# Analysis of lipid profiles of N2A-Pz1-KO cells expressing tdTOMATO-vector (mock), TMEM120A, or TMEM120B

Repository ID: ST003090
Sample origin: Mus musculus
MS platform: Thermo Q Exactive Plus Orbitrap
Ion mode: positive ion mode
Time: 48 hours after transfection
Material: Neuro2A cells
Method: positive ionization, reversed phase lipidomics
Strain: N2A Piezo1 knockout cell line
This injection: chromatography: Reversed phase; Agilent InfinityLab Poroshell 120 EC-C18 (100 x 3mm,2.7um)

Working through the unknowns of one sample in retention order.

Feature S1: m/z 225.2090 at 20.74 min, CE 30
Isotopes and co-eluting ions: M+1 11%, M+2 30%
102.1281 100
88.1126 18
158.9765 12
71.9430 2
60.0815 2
Fragments with one fitting formula: 102.1281 C6H16N+, 88.1126 C5H14N+.

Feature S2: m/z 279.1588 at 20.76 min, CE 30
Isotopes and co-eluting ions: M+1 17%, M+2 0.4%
149.0231 100 C8H5O3+
57.0707 25 C4H9+
167.0336 2
Likely formula C16H22O4 ([M+H]+, ion C16H23O4+). Class: Benzene and substituted derivatives.
Chance of each structure for C16H22O4 [M+H]+: Dibutyl phthalate, CCCCOC(=O)c1ccccc1C(=O)OCCCC, p=0.30; Diisobutyl phthalate, CC(C)COC(=O)c1ccccc1C(=O)OCC(C)C, p=0.11; other, p=0.59

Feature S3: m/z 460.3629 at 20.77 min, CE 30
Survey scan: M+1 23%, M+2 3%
383.3150 100
159.0650 98 C7H11O4+
88.1125 19
57.0706 18 C4H9+
71.0860 14 C5H11+
97.0347 13
402.1894 11
107.9667 10
283.0060 9
311.0072 9
262.0638 9
Ion formula C25H50NO6+; adduct and structure open.

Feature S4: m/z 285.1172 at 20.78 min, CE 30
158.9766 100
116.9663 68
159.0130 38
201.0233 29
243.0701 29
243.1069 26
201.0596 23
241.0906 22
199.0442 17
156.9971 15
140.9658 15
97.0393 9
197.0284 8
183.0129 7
Unknown. The spectrum may be mixed.

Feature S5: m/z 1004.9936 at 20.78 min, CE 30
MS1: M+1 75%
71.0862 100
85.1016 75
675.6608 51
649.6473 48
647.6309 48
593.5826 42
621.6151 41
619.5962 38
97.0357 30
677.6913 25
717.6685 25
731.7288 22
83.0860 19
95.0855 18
Ion formula C65H130NO5+; adduct and structure open. A better scan would help confirm this.

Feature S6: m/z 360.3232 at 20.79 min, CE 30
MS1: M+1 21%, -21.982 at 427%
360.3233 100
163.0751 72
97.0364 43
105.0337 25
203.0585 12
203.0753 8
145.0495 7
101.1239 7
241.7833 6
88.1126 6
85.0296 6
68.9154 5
Ion formula C22H43NNaO+; adduct and structure open. Another ion of the same compound would help confirm this.

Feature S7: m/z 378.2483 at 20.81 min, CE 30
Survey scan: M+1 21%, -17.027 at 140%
129.0182 100 C5H5O4+
185.0805 90 C9H13O4+
259.1538 28 C13H23O5+
97.0363 12
88.1125 12
157.0129 8 C6H5O5+
102.1280 6
202.1303 3
70.9809 3
128.0588 3
Likely Tributyl citrate, CCCCOC(=O)CC(O)(CC(=O)OCCCC)C(=O)OCCCC or a close isomer (C18H32O7, [M+NH4]+). Class: Carboxylic acids and derivatives.
Chance of each structure for C18H32O7 [M+NH4]+: Tributyl citrate, CCCCOC(=O)CC(O)(CC(=O)OCCCC)C(=O)OCCCC, p=0.40; tris(2-methylpropyl) 2-hydroxypropane-1,2,3-tricarboxylate, CC(C)COC(=O)CC(O)(CC(=O)OCC(C)C)C(=O)OCC(C)C, p=0.04; other, p=0.56

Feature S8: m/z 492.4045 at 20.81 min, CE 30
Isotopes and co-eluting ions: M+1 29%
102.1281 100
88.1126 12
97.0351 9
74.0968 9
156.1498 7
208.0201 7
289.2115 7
Tentative composition C30H54NO4+.

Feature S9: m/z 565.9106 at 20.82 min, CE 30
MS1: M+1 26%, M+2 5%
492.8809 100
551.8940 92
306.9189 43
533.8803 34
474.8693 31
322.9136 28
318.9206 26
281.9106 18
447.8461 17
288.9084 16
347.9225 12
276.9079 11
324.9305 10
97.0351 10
Reads as inorganic or metal-containing ion.

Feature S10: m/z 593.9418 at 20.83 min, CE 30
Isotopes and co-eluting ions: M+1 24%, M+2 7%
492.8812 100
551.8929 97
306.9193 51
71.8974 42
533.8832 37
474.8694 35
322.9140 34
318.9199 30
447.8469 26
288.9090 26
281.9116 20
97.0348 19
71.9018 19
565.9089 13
Reads as inorganic or metal-containing ion.

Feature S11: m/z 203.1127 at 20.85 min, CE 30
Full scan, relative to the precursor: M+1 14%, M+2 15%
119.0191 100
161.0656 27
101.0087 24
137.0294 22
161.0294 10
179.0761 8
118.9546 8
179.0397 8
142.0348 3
Probably not a sample metabolite as such: magnesium adduct ion, MgC8H19O4+.

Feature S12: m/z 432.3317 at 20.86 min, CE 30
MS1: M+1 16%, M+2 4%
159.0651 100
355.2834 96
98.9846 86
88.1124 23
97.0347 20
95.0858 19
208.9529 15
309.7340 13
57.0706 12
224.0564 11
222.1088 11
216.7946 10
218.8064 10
Ion formula C23H46NO6+; adduct and structure open.

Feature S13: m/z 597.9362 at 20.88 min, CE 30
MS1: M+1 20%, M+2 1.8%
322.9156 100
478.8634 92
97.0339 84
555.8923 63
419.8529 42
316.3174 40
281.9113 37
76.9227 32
Reads as inorganic or metal-containing ion.

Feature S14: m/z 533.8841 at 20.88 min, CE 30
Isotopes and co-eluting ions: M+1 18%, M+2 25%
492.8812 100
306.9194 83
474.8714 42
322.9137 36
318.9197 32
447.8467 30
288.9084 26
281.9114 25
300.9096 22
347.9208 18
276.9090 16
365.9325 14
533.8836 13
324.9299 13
Reads as inorganic or metal-containing ion.

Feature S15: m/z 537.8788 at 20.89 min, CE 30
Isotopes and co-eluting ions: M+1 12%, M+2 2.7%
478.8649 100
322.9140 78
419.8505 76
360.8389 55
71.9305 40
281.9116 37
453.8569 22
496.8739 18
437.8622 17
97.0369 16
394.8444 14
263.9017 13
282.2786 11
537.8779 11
Reads as inorganic or metal-containing ion.

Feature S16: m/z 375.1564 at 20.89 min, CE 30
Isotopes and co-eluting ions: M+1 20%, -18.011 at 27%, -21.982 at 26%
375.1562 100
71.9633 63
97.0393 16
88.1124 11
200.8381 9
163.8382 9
Ion formula C22H24NaO4+; adduct and structure open. Another ion of the same compound would help confirm this.

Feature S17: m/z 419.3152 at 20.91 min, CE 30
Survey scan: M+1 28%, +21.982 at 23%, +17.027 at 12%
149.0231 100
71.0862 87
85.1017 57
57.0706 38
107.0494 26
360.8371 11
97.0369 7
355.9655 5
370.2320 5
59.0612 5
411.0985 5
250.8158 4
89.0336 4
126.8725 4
Fragments with one fitting formula: 107.0494 C7H7O+, 85.1017 C6H13+.

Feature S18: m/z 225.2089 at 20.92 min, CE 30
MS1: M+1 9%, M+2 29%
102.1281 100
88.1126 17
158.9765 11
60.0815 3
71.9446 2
Fragments with one fitting formula: 102.1281 C6H16N+, 88.1126 C5H14N+.

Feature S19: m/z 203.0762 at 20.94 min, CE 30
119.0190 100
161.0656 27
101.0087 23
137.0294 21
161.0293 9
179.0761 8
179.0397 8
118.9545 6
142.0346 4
Probably not a sample metabolite as such: magnesium adduct ion, MgC7H15O5+. The spectrum may be mixed.

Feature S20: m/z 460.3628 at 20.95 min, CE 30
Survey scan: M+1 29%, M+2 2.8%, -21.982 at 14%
159.0650 100 C7H11O4+
383.3144 78
57.0707 14 C4H9+
97.0386 12
88.1123 10
85.1016 9 C6H13+
71.0862 9 C5H11+
102.1280 9
173.0067 8
95.0856 8 C7H11+
381.2811 7
83.0861 7 C6H11+
100.0474 7
57.0342 6 C3H5O+
Tentative composition C25H50NO6+.

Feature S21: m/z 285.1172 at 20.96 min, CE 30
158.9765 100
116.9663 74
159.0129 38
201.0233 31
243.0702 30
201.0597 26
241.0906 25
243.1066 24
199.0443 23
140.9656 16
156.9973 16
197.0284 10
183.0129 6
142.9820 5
Losses from the precursor: C3H6 to 243.0702. The spectrum may be mixed.

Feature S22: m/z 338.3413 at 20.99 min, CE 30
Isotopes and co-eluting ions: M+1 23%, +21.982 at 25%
338.3409 100 precursor
97.1015 43 C7H13+
83.0860 38 C6H11+
69.0706 37 C5H9+
321.3147 36
303.3041 30
57.0707 23 C4H9+
111.1172 21 C8H15+
71.0863 21 C5H11+
81.0704 21 C6H9+
95.0859 20 C7H11+
135.1168 18 C10H15+
149.1324 17 C11H17+
109.1016 17 C8H13+
Likely formula C22H43NO ([M+H]+, ion C22H44NO+). Class: Fatty Acyls.

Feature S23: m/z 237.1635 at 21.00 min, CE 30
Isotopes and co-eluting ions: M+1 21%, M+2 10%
131.0855 100 C10H11+
237.1635 44 precursor
152.9693 19
192.9999 14
134.9586 9
91.0549 9 C7H7+
222.1410 8
107.0859 5 C8H11+
174.9907 5
207.1168 5 C16H15+ (loss of C2H6)
72.9013 5
132.9796 4
116.9848 4
160.0683 4
Tentative composition C18H21+.
Chance of each structure for C18H22O [M+H-H2O]+: 1,1-bis(3,5-dimethylphenyl)ethanol, Cc1cc(C)cc(C(C)(O)c2cc(C)cc(C)c2)c1, p=0.21; 1,1-bis(2,5-dimethylphenyl)ethanol, Cc1ccc(C)c(C(C)(O)c2cc(C)ccc2C)c1, p=0.04; 1,1-bis(2,6-dimethylphenyl)ethanol, Cc1cccc(C)c1C(C)(O)c1c(C)cccc1C, p=0.04; other, p=0.71

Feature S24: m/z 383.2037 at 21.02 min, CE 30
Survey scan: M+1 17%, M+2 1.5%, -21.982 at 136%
383.2033 100 precursor
327.1426 7 C14H24NaO7+ (loss of C4H8)
71.0862 4 C5H11+
267.1207 4 C12H20NaO5+
301.2101 4
57.0707 4 C4H9+
95.0858 4 C7H11+
97.0357 2
281.1346 2
97.1014 2 C7H13+
85.1016 2 C6H13+
301.1404 2
109.1012 2 C8H13+
280.9530 1
Tentatively Tributyl citrate, CCCCOC(=O)CC(O)(CC(=O)OCCCC)C(=O)OCCCC (C18H32O7, [M+Na]+). Class: Carboxylic acids and derivatives.
Chance of each structure for C18H32O7 [M+Na]+: Tributyl citrate, CCCCOC(=O)CC(O)(CC(=O)OCCCC)C(=O)OCCCC, p=0.58; tris(2-methylpropyl) 2-hydroxypropane-1,2,3-tricarboxylate, CC(C)COC(=O)CC(O)(CC(=O)OCC(C)C)C(=O)OCC(C)C, p=0.14; other, p=0.28

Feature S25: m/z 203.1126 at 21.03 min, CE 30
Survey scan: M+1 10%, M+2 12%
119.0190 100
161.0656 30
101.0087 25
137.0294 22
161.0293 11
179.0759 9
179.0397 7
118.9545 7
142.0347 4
Probably not a sample metabolite as such: magnesium adduct ion, MgC8H19O4+.

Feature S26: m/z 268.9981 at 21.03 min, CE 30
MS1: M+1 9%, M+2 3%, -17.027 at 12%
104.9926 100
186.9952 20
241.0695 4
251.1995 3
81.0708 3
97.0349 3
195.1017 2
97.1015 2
Probably not a sample metabolite as such: salt cluster ion, C6H9O6Na4+.

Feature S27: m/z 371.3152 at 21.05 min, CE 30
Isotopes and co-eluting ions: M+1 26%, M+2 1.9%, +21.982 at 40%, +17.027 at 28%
129.0546 100 C6H9O3+
147.0649 63 C6H11O4+
111.0443 53 C6H7O2+
101.0601 34 C5H9O2+
109.1014 28 C8H13+
71.0863 19 C5H11+
110.1049 15
57.0706 14 C4H9+
105.0340 13 C7H5O+
97.0363 9
67.0548 6 C5H7+
123.0444 5 C7H7O2+
55.0550 5 C4H7+
91.0577 5
Tentatively Di(2-ethylhexyl) adipate, CCCCC(CC)COC(=O)CCCCC(=O)OCC(CC)CCCC (C22H42O4, [M+H]+). Class: Fatty Acyls.
Chance of each structure for C22H42O4 [M+H]+: Di(2-ethylhexyl) adipate, CCCCC(CC)COC(=O)CCCCC(=O)OCC(CC)CCCC, p=0.70; other, p=0.30

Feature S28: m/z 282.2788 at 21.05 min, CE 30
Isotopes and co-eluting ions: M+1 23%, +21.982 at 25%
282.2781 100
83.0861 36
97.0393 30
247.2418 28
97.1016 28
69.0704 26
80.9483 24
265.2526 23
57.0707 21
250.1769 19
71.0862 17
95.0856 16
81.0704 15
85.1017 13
Losses from the precursor: NH3 to 265.2526, H2O + NH3 to 247.2418. Fragments with one fitting formula: 97.1016 C7H13+, 95.0856 C7H11+, 85.1017 C6H13+, 83.0861 C6H11+, 81.0704 C6H9+, 69.0704 C5H9+.

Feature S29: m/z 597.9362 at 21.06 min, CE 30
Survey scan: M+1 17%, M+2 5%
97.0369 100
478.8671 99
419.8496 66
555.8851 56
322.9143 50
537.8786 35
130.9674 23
Reads as inorganic or metal-containing ion.
